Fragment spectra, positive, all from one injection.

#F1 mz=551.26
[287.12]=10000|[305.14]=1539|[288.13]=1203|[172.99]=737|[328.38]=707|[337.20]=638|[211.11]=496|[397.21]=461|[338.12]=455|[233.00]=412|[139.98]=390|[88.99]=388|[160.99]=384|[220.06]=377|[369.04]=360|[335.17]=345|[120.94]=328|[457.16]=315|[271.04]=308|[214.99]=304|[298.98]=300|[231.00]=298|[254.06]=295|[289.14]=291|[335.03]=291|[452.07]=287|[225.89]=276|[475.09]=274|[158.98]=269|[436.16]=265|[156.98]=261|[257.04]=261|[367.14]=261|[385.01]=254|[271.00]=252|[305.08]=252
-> Ion formula probably C30H40NaO8+. Confidence 0.81. Elutes at 2.4 min.

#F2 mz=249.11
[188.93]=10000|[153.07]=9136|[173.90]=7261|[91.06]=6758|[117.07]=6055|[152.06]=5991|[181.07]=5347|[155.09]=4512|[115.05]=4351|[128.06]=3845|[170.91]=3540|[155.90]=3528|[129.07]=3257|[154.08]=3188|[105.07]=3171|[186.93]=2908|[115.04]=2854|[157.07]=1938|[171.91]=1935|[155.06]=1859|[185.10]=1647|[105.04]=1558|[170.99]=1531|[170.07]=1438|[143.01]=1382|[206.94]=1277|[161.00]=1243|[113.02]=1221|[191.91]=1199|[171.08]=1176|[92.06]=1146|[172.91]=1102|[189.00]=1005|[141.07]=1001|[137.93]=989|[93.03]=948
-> Ion formula probably C14H17O4+. Class: Kavalactones. Confidence 0.84. Elutes at 2.9 min.

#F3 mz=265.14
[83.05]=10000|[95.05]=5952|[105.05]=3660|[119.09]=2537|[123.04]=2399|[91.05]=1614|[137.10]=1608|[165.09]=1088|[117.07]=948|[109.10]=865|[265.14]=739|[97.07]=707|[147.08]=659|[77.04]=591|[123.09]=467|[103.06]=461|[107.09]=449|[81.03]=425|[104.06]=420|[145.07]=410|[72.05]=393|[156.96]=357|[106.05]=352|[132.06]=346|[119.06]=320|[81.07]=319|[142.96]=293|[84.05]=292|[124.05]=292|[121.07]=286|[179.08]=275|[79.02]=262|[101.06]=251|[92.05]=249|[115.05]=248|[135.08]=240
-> C15H21O4+; most likely C15H20O4 as [M+H]+. No structure assigned. Confidence 0.72. Elutes at 3.2 min.

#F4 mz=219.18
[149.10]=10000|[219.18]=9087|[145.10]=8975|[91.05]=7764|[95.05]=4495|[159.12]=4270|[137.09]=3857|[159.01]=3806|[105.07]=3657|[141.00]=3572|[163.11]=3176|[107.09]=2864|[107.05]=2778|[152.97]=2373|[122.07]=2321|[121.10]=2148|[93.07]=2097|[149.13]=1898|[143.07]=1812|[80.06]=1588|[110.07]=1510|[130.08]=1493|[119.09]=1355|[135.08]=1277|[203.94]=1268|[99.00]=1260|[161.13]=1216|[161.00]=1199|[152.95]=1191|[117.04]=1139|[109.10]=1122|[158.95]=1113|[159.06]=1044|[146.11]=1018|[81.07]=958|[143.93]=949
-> Ion formula probably C15H23O+. Confidence 0.84. Elutes at 4.0 min.
Candidates for C15H22O [M+H]+, with the chance of each: Nootkatone, C=C(C)C1CCC2=CC(=O)CC(C)C2(C)C1 (26%); C=C(C)C1CCC2(C)CCC=C2CC(=O)C1 (3%); other (71%)

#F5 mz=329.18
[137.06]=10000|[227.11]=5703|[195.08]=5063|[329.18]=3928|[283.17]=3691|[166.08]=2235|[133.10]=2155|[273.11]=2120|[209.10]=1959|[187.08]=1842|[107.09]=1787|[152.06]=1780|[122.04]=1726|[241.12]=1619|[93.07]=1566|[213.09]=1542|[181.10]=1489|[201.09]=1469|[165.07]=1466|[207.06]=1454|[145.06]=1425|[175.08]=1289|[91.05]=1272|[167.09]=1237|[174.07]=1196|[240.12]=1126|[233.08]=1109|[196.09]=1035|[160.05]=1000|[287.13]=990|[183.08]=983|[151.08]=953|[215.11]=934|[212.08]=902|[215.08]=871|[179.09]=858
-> Ion formula probably C20H25O4+. Confidence 0.67. Elutes at 4.1 min.

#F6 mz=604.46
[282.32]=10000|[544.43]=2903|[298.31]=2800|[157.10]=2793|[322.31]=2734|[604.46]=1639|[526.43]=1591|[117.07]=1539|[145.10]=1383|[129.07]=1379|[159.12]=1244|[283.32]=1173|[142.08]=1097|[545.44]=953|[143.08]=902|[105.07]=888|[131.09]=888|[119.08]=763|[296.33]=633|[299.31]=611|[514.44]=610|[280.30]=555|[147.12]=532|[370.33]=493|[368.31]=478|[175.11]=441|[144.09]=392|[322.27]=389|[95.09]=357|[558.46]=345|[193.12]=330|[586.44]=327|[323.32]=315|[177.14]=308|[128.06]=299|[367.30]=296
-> Ion formula probably C36H62NO6+. Confidence 0.62. Elutes at 5.5 min.
Candidates for C36H58O6 [M+NH4]+, with the chance of each: CC(=O)OC1CC2C(=CCC(OC(C)=O)C2(C)C)C2(C)C(OC(C)=O)CC3(C)C(C(C)CCCC(C)C)CCC3(C)C12 (7%); CC(=O)OC1CC2=C(CCC(OC(C)=O)C2(C)C)C2(C)C(OC(C)=O)CC3(C)C(C(C)CCCC(C)C)CCC3(C)C12 (4%); other (89%)

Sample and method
Instrument: Maxis II HD Bruker q-TOF
Preparation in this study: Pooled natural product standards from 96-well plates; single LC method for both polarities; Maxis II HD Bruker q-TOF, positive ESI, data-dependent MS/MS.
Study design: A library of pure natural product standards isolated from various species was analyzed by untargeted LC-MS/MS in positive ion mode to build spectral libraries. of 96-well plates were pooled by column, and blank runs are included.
Run type: standard
Dataset: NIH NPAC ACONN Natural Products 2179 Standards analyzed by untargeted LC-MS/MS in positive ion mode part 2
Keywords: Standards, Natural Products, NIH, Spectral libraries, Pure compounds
